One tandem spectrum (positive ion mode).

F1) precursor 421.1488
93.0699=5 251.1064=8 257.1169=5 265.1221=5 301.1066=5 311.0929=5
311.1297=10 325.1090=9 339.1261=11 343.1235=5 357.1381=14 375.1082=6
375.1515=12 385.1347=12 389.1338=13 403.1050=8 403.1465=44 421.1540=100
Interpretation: Fragments with one fitting formula: 93.0699 C7H9+. tR 3.5 min.

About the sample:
Source given for the study: environmental samples
MS platform: Q Exactive
Run details: material: coral reef seawater dissolved organic matter; setting: coral reef; extract: PPL solid phase extraction
Dataset: Coral Reef DOM - HRAMP
Keywords: Coral reef, DOM, Dissolved Organic Matter, Environmental Metabolomics
